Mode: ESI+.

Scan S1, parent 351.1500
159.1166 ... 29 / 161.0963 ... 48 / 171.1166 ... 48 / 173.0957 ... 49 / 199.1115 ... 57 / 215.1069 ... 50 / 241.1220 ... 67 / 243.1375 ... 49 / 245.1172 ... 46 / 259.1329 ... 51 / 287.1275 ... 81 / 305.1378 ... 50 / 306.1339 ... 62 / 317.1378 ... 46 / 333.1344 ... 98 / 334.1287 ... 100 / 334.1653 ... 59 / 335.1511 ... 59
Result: Probably not a sample metabolite as such: calcium adduct ion, CaC12H29N3O4S+. Confidence 0.56. Eluted at 261 s.

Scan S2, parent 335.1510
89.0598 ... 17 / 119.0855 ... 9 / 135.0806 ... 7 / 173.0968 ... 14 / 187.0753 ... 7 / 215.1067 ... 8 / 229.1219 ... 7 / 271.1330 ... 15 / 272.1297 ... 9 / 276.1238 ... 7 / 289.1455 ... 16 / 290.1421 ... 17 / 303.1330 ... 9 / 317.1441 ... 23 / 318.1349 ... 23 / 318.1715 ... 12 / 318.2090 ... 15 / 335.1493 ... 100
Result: Losses from the precursor: CH2O2 to 289.1455. By mass alone: 135.0806 C9H11O+, 119.0855 C9H11+, 89.0598 C4H9O2+. Eluted at 262 s.

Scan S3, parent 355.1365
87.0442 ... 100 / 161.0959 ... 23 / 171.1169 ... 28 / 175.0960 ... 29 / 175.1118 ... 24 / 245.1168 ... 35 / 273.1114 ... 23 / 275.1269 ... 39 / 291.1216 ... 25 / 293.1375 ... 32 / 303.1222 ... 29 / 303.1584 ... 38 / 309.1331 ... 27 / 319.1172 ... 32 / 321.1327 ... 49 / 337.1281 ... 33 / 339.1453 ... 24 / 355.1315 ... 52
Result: Likely metal adduct ion. Confidence 0.53. Eluted at 262 s.

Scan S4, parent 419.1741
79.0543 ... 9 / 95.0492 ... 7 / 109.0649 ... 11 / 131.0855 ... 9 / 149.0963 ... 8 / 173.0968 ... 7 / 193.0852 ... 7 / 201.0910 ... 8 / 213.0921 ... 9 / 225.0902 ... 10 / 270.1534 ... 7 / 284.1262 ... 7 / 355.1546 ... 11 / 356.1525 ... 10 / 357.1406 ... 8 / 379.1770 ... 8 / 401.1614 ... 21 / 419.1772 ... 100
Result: By mass alone: 149.0963 C10H13O+, 131.0855 C10H11+, 109.0649 C7H9O+, 95.0492 C6H7O+, 79.0543 C6H7+. Eluted at 264 s.

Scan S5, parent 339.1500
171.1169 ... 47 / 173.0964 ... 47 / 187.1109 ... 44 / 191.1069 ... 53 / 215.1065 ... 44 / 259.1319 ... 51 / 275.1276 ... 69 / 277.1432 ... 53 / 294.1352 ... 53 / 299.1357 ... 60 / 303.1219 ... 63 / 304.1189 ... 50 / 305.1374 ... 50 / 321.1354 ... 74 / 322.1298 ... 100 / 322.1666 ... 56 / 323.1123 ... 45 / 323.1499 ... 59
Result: By mass alone: 171.1169 C13H15+. Eluted at 264 s.

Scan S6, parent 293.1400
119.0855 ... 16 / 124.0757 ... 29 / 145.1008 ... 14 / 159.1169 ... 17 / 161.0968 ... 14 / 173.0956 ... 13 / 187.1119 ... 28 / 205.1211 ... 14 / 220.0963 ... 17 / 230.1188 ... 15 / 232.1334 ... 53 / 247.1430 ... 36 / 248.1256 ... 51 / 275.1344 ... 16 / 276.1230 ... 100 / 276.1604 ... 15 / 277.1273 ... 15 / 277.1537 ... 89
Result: Probably not a sample metabolite as such: calcium adduct ion, CaC13H23N3O2+. Confidence 0.56. Eluted at 264 s.

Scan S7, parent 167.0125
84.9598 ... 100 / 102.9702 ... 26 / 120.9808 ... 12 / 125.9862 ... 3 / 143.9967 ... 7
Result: Likely inorganic or metal-containing ion. Confidence 0.80. Eluted at 266 s.

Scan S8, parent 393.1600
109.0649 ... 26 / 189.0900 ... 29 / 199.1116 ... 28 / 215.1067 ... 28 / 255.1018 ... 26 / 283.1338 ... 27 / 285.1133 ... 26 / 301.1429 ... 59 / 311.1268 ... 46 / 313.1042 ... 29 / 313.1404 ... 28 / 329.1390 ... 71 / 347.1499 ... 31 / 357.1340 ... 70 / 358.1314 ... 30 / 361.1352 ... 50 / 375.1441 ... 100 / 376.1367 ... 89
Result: Losses from the precursor: CH4O to 361.1352. By mass alone: 109.0649 C7H9O+. Eluted at 266 s.

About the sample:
Source given for the study: environmental samples
Instrument: Q Exactive
Preparation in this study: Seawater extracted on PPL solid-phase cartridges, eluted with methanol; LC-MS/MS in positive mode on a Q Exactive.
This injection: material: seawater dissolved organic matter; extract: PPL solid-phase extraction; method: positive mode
Study: Marine DOM Hawaii K-Bay Survey
